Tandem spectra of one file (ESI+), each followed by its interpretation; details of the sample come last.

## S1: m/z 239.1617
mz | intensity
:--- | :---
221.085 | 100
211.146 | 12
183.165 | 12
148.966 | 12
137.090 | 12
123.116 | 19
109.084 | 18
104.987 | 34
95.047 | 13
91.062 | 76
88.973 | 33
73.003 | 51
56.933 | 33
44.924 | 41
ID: No confident match or formula. Retention time: 56.6 min.

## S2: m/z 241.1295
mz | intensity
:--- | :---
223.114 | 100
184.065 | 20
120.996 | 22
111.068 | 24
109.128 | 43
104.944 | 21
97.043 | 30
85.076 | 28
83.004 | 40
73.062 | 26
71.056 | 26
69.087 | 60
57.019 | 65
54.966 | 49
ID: Unknown. Retention time: 56.7 min.

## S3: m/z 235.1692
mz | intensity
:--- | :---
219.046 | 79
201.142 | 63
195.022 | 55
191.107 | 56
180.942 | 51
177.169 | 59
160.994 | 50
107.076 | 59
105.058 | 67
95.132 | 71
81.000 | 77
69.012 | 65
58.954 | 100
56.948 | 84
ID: Tentative composition C15H23O2+. Some main peaks are unassigned, so the spectrum may be mixed. Retention time: 56.7 min.

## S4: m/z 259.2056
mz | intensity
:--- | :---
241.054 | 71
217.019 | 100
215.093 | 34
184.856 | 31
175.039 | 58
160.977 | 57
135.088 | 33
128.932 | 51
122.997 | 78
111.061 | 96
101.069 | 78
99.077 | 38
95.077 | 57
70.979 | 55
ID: Tentative composition C18H27O+. Some main peaks are unassigned, so the spectrum may be mixed. Retention time: 56.7 min.

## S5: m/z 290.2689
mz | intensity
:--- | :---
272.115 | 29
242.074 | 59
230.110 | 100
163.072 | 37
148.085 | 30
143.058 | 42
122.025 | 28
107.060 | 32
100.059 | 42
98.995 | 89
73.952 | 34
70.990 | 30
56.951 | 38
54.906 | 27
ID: Tentative composition C16H36NO3+. Retention time: 56.7 min.

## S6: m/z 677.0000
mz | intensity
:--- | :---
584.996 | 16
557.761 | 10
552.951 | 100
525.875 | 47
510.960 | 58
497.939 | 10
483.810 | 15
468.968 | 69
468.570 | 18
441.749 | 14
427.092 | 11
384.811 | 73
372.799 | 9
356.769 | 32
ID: Likely inorganic or metal-containing ion. Retention time: 56.7 min.

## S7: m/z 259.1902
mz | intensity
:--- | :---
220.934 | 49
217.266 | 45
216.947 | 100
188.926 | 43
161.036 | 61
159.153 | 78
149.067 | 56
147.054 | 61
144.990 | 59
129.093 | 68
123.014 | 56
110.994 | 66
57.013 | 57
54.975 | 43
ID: Tentative composition C14H27O4+. Another ion of the same compound would help confirm this. Some main peaks are unassigned, so the spectrum may be mixed. Retention time: 56.7 min.

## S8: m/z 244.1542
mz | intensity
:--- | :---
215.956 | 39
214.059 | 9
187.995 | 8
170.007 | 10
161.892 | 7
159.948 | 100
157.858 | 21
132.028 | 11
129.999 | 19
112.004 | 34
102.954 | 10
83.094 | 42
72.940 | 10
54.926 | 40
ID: Tentative composition C12H22NO4+. A better scan would help confirm this. Some main peaks are unassigned, so the spectrum may be mixed. Retention time: 56.7 min.

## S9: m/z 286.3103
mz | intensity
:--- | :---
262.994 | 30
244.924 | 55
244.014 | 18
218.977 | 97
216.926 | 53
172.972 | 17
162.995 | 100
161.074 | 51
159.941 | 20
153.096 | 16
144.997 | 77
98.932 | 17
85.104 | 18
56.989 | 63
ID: Tentative composition C18H40NO+. Some main peaks are unassigned, so the spectrum may be mixed. Retention time: 56.7 min.

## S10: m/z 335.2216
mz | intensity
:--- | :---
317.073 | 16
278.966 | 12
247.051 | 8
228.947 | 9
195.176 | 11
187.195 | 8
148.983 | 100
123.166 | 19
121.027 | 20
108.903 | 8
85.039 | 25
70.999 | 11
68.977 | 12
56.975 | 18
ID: Tentative composition C20H31O4+. Retention time: 56.7 min.

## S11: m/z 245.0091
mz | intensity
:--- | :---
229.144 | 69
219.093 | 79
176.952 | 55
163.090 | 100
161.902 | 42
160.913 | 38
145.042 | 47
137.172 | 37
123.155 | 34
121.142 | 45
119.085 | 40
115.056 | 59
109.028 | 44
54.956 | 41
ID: Not annotated. Retention time: 56.7 min.

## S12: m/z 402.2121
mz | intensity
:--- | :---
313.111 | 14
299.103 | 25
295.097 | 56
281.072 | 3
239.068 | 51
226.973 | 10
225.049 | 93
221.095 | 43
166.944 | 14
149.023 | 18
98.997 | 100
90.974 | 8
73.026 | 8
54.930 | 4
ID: Likely siloxane background ion. A better scan would help confirm this. Retention time: 56.7 min.

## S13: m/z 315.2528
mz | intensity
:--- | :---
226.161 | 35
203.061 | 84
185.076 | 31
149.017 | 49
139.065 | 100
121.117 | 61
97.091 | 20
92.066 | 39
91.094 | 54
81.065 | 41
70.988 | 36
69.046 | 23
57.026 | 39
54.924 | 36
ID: Tentative composition C18H35O4+. Some main peaks are unassigned, so the spectrum may be mixed. Retention time: 56.7 min.

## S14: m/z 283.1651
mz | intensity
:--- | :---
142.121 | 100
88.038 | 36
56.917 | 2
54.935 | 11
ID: Tentative composition C14H23N2O4+. A better scan would help confirm this. Some main peaks are unassigned, so the spectrum may be mixed. Retention time: 56.7 min.

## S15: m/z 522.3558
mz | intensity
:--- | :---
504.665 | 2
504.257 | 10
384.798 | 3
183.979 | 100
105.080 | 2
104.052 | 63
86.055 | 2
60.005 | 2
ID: Tentative composition C26H53NO7P+. Retention time: 56.7 min.

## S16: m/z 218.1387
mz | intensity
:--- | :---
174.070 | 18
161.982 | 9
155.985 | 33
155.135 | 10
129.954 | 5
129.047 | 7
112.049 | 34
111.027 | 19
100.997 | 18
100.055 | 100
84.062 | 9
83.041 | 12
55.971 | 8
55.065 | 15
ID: Tentative composition C10H20NO4+. Some main peaks are unassigned, so the spectrum may be mixed. Retention time: 56.7 min.

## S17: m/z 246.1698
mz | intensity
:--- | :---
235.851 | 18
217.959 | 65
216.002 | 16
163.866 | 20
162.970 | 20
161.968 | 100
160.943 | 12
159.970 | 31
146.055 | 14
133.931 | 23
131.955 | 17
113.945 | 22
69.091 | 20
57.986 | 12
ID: Tentative composition C12H24NO4+. Some main peaks are unassigned, so the spectrum may be mixed. Retention time: 56.7 min.

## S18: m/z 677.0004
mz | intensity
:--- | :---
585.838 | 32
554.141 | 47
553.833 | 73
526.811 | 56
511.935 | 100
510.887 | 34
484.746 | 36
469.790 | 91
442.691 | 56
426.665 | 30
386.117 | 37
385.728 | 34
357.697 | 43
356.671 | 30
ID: Likely inorganic or metal-containing ion. Retention time: 56.7 min.

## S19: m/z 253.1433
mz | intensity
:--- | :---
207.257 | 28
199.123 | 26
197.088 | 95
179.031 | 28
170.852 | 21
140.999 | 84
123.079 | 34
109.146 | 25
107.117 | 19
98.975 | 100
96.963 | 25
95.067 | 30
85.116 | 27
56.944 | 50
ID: Unknown. Retention time: 56.7 min.

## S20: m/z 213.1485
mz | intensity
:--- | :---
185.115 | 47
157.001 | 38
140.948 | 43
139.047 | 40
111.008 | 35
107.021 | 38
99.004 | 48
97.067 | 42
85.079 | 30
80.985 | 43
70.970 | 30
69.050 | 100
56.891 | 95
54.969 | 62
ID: Tentative composition C12H21O3+. Some main peaks are unassigned, so the spectrum may be mixed. Retention time: 56.7 min.

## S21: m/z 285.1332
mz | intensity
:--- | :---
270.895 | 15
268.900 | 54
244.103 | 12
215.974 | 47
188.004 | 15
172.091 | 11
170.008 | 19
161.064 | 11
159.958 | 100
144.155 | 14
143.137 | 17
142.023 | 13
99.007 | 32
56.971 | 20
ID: No annotation. Retention time: 56.7 min.

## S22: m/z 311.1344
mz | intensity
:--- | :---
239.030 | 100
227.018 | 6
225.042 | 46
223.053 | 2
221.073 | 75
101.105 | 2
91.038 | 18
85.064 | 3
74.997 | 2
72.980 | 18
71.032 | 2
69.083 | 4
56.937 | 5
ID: Likely siloxane background ion. A better scan would help confirm this. Retention time: 56.7 min.

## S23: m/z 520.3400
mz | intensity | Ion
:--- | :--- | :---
502.294 | 17 | 
299.108 | 3 | 
281.012 | 2 | 
184.039 | 100 | C11H6NO2+
104.092 | 59 | 
86.101 | 4 | 
ID: C26H51NO7P+; most likely C26H50NO7P as [M+H]+. No structure assigned. Class: Glycerophospholipids. A better scan would help confirm this. Retention time: 56.7 min.

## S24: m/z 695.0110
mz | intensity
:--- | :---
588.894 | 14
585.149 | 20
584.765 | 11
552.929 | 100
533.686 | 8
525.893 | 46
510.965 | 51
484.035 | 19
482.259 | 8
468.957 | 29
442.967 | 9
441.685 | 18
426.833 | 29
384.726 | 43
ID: Likely inorganic or metal-containing ion. Retention time: 56.7 min.

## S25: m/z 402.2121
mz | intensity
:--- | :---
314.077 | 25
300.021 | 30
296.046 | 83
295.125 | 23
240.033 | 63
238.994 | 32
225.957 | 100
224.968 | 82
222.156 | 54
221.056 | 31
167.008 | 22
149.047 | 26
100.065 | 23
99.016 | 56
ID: Likely siloxane background ion. A better scan would help confirm this. Retention time: 56.7 min.

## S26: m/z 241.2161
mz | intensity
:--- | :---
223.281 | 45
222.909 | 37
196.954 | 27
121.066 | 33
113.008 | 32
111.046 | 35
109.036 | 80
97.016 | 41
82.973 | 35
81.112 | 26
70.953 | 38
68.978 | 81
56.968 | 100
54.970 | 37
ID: Tentative composition C15H29O2+. Some main peaks are unassigned, so the spectrum may be mixed. Retention time: 56.7 min.

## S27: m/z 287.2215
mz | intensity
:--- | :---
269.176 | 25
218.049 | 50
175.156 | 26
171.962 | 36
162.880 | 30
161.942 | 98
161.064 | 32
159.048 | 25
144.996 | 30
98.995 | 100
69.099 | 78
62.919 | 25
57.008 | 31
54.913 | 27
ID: Tentative composition C16H31O4+. A better scan would help confirm this. Some main peaks are unassigned, so the spectrum may be mixed. Retention time: 56.7 min.

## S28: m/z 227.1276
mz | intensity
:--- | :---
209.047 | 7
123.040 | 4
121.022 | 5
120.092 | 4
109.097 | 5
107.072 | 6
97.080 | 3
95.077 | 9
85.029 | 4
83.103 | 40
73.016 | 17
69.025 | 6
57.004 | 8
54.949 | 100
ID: Ion formula C12H19O4+; adduct and structure open. A better scan would help confirm this. Some main peaks are unassigned, so the spectrum may be mixed. Retention time: 56.7 min.

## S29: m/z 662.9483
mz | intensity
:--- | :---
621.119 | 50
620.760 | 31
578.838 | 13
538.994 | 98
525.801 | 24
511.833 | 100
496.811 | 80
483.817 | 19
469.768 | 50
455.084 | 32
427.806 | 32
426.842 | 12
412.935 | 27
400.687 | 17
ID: Likely inorganic or metal-containing ion. Retention time: 56.7 min.

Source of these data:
Source: Homo sapiens
Mass spectrometer: Orbitrap Eclipse
Study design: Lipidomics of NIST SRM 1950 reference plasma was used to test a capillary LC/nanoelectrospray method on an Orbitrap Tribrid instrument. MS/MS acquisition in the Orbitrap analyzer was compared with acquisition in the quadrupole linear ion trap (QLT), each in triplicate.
Method: MS/MS in quadrupole linear ion trap
Material: plasma (NIST SRM 1950 reference material)
Project: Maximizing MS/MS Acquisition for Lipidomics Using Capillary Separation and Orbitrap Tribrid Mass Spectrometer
